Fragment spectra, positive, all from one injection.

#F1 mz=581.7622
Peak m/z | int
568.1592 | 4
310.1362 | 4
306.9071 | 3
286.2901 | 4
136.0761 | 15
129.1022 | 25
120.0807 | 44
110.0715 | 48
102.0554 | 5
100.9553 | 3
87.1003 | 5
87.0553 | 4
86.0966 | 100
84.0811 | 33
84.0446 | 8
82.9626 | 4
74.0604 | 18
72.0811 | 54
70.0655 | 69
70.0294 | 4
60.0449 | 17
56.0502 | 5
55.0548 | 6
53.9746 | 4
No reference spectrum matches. No formula scored well. Low-mass fragments fit 136.0761 C8H10NO+, 129.1022 C6H13N2O+, 120.0807 C8H10N+, 110.0715 C5H8N3+, 102.0554 C4H8NO2+, 86.0966 C5H12N+, 84.0811 C5H10N+, 84.0446 C4H6NO+, 74.0604 C3H8NO+, 72.0811 C4H10N+, 70.0655 C4H8N+, 60.0449 C2H6NO+, 55.0548 C4H7+. Possible markers: 136.0761 (tyrosine immonium), 120.0807 (phenylalanine immonium), 110.0715 (histidine immonium). Observed at 4.4 min.

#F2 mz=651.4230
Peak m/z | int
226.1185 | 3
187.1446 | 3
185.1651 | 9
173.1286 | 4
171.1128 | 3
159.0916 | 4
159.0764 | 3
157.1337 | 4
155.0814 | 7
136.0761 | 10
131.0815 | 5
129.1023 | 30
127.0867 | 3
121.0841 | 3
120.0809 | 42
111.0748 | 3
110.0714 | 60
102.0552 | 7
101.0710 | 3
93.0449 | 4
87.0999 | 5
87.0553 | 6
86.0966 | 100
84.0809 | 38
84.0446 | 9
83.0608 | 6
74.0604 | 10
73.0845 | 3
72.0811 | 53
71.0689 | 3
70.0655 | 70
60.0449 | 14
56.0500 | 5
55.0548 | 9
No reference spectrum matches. No formula scored well. Low-mass fragments fit 155.0814 C7H11N2O2+, 136.0761 C8H10NO+, 129.1023 C6H13N2O+, 120.0809 C8H10N+, 110.0714 C5H8N3+, 102.0552 C4H8NO2+, 87.0553 C3H7N2O+, 86.0966 C5H12N+, 84.0809 C5H10N+, 84.0446 C4H6NO+, 83.0608 C4H7N2+, 74.0604 C3H8NO+, 72.0811 C4H10N+, 70.0655 C4H8N+, 60.0449 C2H6NO+, 56.0500 C3H6N+, 55.0548 C4H7+. Possible markers: 120.0809 (phenylalanine immonium), 110.0714 (histidine immonium), 86.0966 (leucine or isoleucine immonium). Observed at 4.4 min.

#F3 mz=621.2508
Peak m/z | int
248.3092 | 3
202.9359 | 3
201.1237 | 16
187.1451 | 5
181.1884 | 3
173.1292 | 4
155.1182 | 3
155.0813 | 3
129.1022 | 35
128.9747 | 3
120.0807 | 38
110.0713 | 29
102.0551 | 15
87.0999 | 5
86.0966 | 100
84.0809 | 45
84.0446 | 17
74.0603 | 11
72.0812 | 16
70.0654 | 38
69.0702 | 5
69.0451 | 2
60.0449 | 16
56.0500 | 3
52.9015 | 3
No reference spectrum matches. No formula scored well. Low-mass fragments fit 129.1022 C6H13N2O+, 120.0807 C8H10N+, 110.0713 C5H8N3+, 102.0551 C4H8NO2+, 86.0966 C5H12N+, 84.0809 C5H10N+, 84.0446 C4H6NO+, 74.0603 C3H8NO+, 72.0812 C4H10N+, 70.0654 C4H8N+, 60.0449 C2H6NO+. Possible markers: 120.0807 (phenylalanine immonium), 110.0713 (histidine immonium), 86.0966 (leucine or isoleucine immonium). Observed at 4.5 min.

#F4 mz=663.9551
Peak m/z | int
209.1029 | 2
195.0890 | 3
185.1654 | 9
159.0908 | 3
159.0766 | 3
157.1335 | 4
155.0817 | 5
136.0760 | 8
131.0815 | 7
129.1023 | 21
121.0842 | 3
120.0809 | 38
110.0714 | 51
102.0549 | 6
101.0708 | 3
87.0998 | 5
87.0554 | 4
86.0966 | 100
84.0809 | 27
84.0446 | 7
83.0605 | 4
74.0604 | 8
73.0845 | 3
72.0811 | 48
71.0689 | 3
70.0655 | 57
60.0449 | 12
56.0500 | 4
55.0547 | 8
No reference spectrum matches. No formula scored well. Low-mass fragments fit 155.0817 C7H11N2O2+, 136.0760 C8H10NO+, 131.0815 C5H11N2O2+, 129.1023 C6H13N2O+, 120.0809 C8H10N+, 110.0714 C5H8N3+, 102.0549 C4H8NO2+, 86.0966 C5H12N+, 84.0809 C5H10N+, 84.0446 C4H6NO+, 74.0604 C3H8NO+, 72.0811 C4H10N+, 70.0655 C4H8N+, 60.0449 C2H6NO+, 55.0547 C4H7+. Possible markers: 120.0809 (phenylalanine immonium), 110.0714 (histidine immonium), 86.0966 (leucine or isoleucine immonium). Observed at 4.5 min.

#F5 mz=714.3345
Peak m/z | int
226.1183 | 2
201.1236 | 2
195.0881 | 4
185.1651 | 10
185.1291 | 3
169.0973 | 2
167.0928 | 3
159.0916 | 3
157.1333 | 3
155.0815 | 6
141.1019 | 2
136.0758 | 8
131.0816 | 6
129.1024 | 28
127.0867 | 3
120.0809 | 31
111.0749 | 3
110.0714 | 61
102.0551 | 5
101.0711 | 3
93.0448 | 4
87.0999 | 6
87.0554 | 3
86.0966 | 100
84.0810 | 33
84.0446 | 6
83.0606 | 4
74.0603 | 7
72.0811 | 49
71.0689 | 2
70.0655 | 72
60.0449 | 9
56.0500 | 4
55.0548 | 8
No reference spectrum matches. No formula scored well. Low-mass fragments fit 155.0815 C7H11N2O2+, 136.0758 C8H10NO+, 131.0816 C5H11N2O2+, 129.1024 C6H13N2O+, 120.0809 C8H10N+, 110.0714 C5H8N3+, 102.0551 C4H8NO2+, 86.0966 C5H12N+, 84.0810 C5H10N+, 84.0446 C4H6NO+, 74.0603 C3H8NO+, 72.0811 C4H10N+, 70.0655 C4H8N+, 60.0449 C2H6NO+, 55.0548 C4H7+. Possible markers: 120.0809 (phenylalanine immonium), 110.0714 (histidine immonium), 86.0966 (leucine or isoleucine immonium). Observed at 4.5 min.

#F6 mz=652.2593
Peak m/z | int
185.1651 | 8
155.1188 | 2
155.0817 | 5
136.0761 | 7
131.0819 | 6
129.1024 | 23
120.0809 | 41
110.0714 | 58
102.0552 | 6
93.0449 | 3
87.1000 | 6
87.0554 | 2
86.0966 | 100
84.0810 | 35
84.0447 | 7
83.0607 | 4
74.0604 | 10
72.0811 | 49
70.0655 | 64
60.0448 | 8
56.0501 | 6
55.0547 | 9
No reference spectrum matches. No formula scored well. Low-mass fragments fit 155.0817 C7H11N2O2+, 136.0761 C8H10NO+, 131.0819 C5H11N2O2+, 129.1024 C6H13N2O+, 120.0809 C8H10N+, 110.0714 C5H8N3+, 102.0552 C4H8NO2+, 86.0966 C5H12N+, 84.0810 C5H10N+, 84.0447 C4H6NO+, 74.0604 C3H8NO+, 72.0811 C4H10N+, 70.0655 C4H8N+, 60.0448 C2H6NO+, 56.0501 C3H6N+, 55.0547 C4H7+. Possible markers: 120.0809 (phenylalanine immonium), 110.0714 (histidine immonium), 86.0966 (leucine or isoleucine immonium). Observed at 4.5 min.

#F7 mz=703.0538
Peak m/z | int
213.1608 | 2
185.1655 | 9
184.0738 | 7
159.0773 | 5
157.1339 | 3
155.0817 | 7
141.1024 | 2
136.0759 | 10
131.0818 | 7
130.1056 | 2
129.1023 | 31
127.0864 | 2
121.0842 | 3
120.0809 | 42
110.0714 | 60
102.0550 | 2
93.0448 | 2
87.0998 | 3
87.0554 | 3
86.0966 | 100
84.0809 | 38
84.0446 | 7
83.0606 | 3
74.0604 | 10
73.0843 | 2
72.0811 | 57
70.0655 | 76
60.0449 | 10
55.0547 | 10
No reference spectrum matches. No formula scored well. Low-mass fragments fit 155.0817 C7H11N2O2+, 136.0759 C8H10NO+, 131.0818 C5H11N2O2+, 129.1023 C6H13N2O+, 120.0809 C8H10N+, 110.0714 C5H8N3+, 86.0966 C5H12N+, 84.0809 C5H10N+, 84.0446 C4H6NO+, 74.0604 C3H8NO+, 72.0811 C4H10N+, 70.0655 C4H8N+, 60.0449 C2H6NO+, 55.0547 C4H7+. Possible markers: 120.0809 (phenylalanine immonium), 110.0714 (histidine immonium), 84.0809 (lysine or pipecolate immonium). Observed at 4.5 min.

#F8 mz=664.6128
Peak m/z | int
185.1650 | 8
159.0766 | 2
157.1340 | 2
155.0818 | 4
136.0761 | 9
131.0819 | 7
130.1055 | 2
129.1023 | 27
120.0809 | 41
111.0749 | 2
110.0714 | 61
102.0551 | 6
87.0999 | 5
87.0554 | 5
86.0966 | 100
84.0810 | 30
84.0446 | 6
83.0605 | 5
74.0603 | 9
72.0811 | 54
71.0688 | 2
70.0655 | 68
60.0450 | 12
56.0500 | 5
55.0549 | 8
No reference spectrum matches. No formula scored well. Low-mass fragments fit 136.0761 C8H10NO+, 131.0819 C5H11N2O2+, 129.1023 C6H13N2O+, 120.0809 C8H10N+, 110.0714 C5H8N3+, 102.0551 C4H8NO2+, 86.0966 C5H12N+, 84.0810 C5H10N+, 84.0446 C4H6NO+, 74.0603 C3H8NO+, 72.0811 C4H10N+, 70.0655 C4H8N+, 60.0450 C2H6NO+, 56.0500 C3H6N+. Possible markers: 120.0809 (phenylalanine immonium), 110.0714 (histidine immonium), 86.0966 (leucine or isoleucine immonium). Observed at 4.6 min.

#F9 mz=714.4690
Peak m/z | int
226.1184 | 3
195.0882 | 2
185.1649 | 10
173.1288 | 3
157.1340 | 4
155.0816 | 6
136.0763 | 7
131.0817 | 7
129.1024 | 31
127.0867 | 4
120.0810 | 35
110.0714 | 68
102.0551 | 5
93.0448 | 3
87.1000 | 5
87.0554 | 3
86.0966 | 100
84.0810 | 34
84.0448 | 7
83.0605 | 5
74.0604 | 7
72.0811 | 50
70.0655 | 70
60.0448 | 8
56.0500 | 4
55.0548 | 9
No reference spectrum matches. Formula candidates: C40H64N3O8+ (97% of fragment height). Low-mass fragments fit 155.0816 C7H11N2O2+, 136.0763 C8H10NO+, 131.0817 C5H11N2O2+, 129.1024 C6H13N2O+, 120.0810 C8H10N+, 110.0714 C5H8N3+, 102.0551 C4H8NO2+, 86.0966 C5H12N+, 84.0810 C5H10N+, 84.0448 C4H6NO+, 83.0605 C4H7N2+, 74.0604 C3H8NO+, 72.0811 C4H10N+, 70.0655 C4H8N+, 60.0448 C2H6NO+, 55.0548 C4H7+. Possible markers: 120.0810 (phenylalanine immonium), 110.0714 (histidine immonium), 86.0966 (leucine or isoleucine immonium). Observed at 4.6 min.

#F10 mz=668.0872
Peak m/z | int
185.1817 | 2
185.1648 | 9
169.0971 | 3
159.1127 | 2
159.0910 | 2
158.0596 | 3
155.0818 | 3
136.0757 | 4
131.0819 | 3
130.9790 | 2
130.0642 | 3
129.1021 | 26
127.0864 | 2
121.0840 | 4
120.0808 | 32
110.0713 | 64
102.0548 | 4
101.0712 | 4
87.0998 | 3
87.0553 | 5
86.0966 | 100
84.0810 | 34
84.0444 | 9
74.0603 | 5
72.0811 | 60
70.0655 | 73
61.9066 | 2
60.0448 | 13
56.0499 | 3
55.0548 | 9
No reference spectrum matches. No formula scored well. Low-mass fragments fit 129.1021 C6H13N2O+, 120.0808 C8H10N+, 110.0713 C5H8N3+, 86.0966 C5H12N+, 84.0810 C5H10N+, 84.0444 C4H6NO+, 72.0811 C4H10N+, 70.0655 C4H8N+, 60.0448 C2H6NO+, 55.0548 C4H7+. Possible markers: 120.0808 (phenylalanine immonium), 110.0713 (histidine immonium), 86.0966 (leucine or isoleucine immonium). Observed at 4.6 min.

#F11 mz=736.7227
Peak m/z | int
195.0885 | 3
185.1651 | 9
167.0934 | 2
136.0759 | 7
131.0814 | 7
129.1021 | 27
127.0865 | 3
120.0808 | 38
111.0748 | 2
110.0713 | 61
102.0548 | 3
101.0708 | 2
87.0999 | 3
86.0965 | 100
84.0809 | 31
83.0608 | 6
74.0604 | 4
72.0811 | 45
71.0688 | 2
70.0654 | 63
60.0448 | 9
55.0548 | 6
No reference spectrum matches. No formula scored well. Low-mass fragments fit 136.0759 C8H10NO+, 131.0814 C5H11N2O2+, 129.1021 C6H13N2O+, 120.0808 C8H10N+, 110.0713 C5H8N3+, 86.0965 C5H12N+, 84.0809 C5H10N+, 83.0608 C4H7N2+, 72.0811 C4H10N+, 70.0654 C4H8N+, 60.0448 C2H6NO+, 55.0548 C4H7+. Possible markers: 120.0808 (phenylalanine immonium), 110.0713 (histidine immonium), 86.0965 (leucine or isoleucine immonium). Observed at 4.6 min.

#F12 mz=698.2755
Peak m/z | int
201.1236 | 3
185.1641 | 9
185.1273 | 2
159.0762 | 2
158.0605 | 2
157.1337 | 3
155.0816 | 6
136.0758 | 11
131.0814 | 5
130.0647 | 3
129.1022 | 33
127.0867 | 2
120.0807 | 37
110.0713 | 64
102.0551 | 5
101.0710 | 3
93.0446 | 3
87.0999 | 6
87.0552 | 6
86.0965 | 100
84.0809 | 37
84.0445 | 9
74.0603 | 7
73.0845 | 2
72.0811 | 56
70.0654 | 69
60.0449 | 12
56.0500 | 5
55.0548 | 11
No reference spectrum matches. Formula candidates: C44H36N5O4+ (97% of fragment height). Low-mass fragments fit 155.0816 C7H11N2O2+, 136.0758 C8H10NO+, 129.1022 C6H13N2O+, 120.0807 C8H10N+, 110.0713 C5H8N3+, 102.0551 C4H8NO2+, 87.0552 C3H7N2O+, 86.0965 C5H12N+, 84.0809 C5H10N+, 84.0445 C4H6NO+, 74.0603 C3H8NO+, 72.0811 C4H10N+, 70.0654 C4H8N+, 60.0449 C2H6NO+, 56.0500 C3H6N+, 55.0548 C4H7+. Possible markers: 120.0807 (phenylalanine immonium), 110.0713 (histidine immonium), 86.0965 (leucine or isoleucine immonium). Observed at 4.6 min.

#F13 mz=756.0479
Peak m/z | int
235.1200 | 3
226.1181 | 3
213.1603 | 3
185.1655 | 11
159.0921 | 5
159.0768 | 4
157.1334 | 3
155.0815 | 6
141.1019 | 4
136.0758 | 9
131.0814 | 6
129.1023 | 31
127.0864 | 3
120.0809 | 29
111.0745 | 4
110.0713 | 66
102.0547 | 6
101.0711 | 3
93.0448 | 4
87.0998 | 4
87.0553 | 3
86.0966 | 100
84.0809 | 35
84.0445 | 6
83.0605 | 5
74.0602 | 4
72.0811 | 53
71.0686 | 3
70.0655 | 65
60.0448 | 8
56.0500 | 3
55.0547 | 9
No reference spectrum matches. No formula scored well. Low-mass fragments fit 155.0815 C7H11N2O2+, 136.0758 C8H10NO+, 131.0814 C5H11N2O2+, 129.1023 C6H13N2O+, 120.0809 C8H10N+, 110.0713 C5H8N3+, 102.0547 C4H8NO2+, 86.0966 C5H12N+, 84.0809 C5H10N+, 84.0445 C4H6NO+, 83.0605 C4H7N2+, 72.0811 C4H10N+, 70.0655 C4H8N+, 60.0448 C2H6NO+, 55.0547 C4H7+. Possible markers: 120.0809 (phenylalanine immonium), 110.0713 (histidine immonium), 84.0809 (lysine or pipecolate immonium). Observed at 4.6 min.

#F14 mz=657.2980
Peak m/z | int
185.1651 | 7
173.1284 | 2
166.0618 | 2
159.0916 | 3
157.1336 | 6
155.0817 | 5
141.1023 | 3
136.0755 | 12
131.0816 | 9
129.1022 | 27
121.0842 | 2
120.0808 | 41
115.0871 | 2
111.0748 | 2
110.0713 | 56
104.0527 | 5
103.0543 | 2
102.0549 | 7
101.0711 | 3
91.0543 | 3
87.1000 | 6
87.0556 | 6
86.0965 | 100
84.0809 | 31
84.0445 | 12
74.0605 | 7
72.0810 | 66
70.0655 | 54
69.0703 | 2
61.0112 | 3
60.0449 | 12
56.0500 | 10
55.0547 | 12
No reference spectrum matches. No formula scored well. Low-mass fragments fit 157.1336 C8H17N2O+, 155.0817 C7H11N2O2+, 136.0755 C8H10NO+, 131.0816 C5H11N2O2+, 129.1022 C6H13N2O+, 120.0808 C8H10N+, 110.0713 C5H8N3+, 102.0549 C4H8NO2+, 87.0556 C3H7N2O+, 86.0965 C5H12N+, 84.0809 C5H10N+, 84.0445 C4H6NO+, 74.0605 C3H8NO+, 72.0810 C4H10N+, 70.0655 C4H8N+, 60.0449 C2H6NO+, 56.0500 C3H6N+, 55.0547 C4H7+. Possible markers: 120.0808 (phenylalanine immonium), 110.0713 (histidine immonium), 86.0965 (leucine or isoleucine immonium). Observed at 4.7 min.

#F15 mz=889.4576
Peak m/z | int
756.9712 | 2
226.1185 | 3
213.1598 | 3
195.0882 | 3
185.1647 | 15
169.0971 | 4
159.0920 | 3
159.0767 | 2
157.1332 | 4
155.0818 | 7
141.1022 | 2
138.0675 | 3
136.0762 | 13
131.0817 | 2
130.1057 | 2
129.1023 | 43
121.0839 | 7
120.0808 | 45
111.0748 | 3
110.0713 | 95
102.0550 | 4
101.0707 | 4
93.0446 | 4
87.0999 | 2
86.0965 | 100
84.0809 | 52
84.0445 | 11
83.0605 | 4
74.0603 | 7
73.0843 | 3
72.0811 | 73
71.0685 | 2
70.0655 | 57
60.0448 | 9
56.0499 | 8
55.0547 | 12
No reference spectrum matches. No formula scored well. Low-mass fragments fit 155.0818 C7H11N2O2+, 136.0762 C8H10NO+, 129.1023 C6H13N2O+, 120.0808 C8H10N+, 110.0713 C5H8N3+, 86.0965 C5H12N+, 84.0809 C5H10N+, 84.0445 C4H6NO+, 74.0603 C3H8NO+, 72.0811 C4H10N+, 70.0655 C4H8N+, 60.0448 C2H6NO+, 56.0499 C3H6N+, 55.0547 C4H7+. Possible markers: 120.0808 (phenylalanine immonium), 110.0713 (histidine immonium), 86.0965 (leucine or isoleucine immonium). Observed at 4.7 min.

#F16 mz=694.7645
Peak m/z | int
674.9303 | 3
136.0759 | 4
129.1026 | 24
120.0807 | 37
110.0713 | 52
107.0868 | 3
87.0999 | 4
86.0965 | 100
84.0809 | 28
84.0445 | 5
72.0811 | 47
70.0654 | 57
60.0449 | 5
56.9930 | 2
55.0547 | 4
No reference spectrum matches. No formula scored well. Low-mass fragments fit 129.1026 C6H13N2O+, 120.0807 C8H10N+, 110.0713 C5H8N3+, 86.0965 C5H12N+, 84.0809 C5H10N+, 84.0445 C4H6NO+, 72.0811 C4H10N+, 70.0654 C4H8N+, 60.0449 C2H6NO+. Possible markers: 120.0807 (phenylalanine immonium), 110.0713 (histidine immonium), 86.0965 (leucine or isoleucine immonium). Observed at 4.8 min.
